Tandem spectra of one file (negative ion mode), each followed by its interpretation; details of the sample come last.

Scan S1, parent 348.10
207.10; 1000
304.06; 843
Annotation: Tentatively Ampicillin, CC1(C)SC2C(NC(=O)C(N)c3ccccc3)C(=O)N2C1C(=O)O or a related isomer (C16H19N3O4S, [M-H]-). A better scan would help confirm this. Retention time: 28.9 min. CE 35.
Chance of each structure for C16H19N3O4S [M-H]-: Ampicillin, CC1(C)SC2C(NC(=O)C(N)c3ccccc3)C(=O)N2C1C(=O)O (0.56) | CC1(C)SC2CN(NC(=O)Cc3ccccc3)C(=O)N2C1C(=O)O (0.06) | Penicillin T, CC1(C)SC2C(NC(=O)Cc3ccc(N)cc3)C(=O)N2C1C(=O)O (0.06) | cephradine, CC1=C(C(=O)O)N2C(=O)C(NC(=O)C(N)C3=CCC=CC3)C2SC1 (0.04) | none of these (0.28)

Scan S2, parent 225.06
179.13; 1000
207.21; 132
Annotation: Ion formula probably C7H13O8-. A better scan would help confirm this. Retention time: 28.9 min. CE 35.

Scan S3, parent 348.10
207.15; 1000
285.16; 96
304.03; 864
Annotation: Ion formula probably C16H18N3O4S-. A better scan would help confirm this. Retention time: 28.9 min. CE 35.

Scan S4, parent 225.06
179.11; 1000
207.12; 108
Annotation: Ion formula probably C7H13O8-. A better scan would help confirm this. Retention time: 29.0 min. CE 35.

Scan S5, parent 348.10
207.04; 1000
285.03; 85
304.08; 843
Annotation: Ion formula probably C16H18N3O4S-. A better scan would help confirm this. Retention time: 29.0 min. CE 35.

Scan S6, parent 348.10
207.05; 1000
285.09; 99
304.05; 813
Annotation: Tentatively Ampicillin, CC1(C)SC2C(NC(=O)C(N)c3ccccc3)C(=O)N2C1C(=O)O or a related isomer (C16H19N3O4S, [M-H]-). A better scan would help confirm this. Retention time: 29.0 min. CE 35.
Chance of each structure for C16H19N3O4S [M-H]-: Ampicillin, CC1(C)SC2C(NC(=O)C(N)c3ccccc3)C(=O)N2C1C(=O)O (0.56) | CC1(C)SC2CN(NC(=O)Cc3ccccc3)C(=O)N2C1C(=O)O (0.06) | Penicillin T, CC1(C)SC2C(NC(=O)Cc3ccc(N)cc3)C(=O)N2C1C(=O)O (0.06) | cephradine, CC1=C(C(=O)O)N2C(=O)C(NC(=O)C(N)C3=CCC=CC3)C2SC1 (0.04) | none of these (0.28)

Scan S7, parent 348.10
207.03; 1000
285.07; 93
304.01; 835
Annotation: Tentatively Ampicillin, CC1(C)SC2C(NC(=O)C(N)c3ccccc3)C(=O)N2C1C(=O)O or a related isomer (C16H19N3O4S, [M-H]-). A better scan would help confirm this. Retention time: 29.0 min. CE 35.
Chance of each structure for C16H19N3O4S [M-H]-: Ampicillin, CC1(C)SC2C(NC(=O)C(N)c3ccccc3)C(=O)N2C1C(=O)O (0.68) | Penicillin T, CC1(C)SC2C(NC(=O)Cc3ccc(N)cc3)C(=O)N2C1C(=O)O (0.03) | none of these (0.29)

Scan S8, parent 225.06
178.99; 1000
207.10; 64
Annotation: Ion formula probably C7H13O8-. A better scan would help confirm this. Retention time: 29.1 min. CE 35.

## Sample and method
Listed for the study as a whole: Jatropha curcas, blank sample
Instrument: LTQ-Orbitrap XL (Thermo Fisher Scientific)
Sample: dev stage: stage 1 (female flower-buds); isolate: KDRI2022_SE15_JC0001; organism: Jatropha curcas; tissue: fruit
Study: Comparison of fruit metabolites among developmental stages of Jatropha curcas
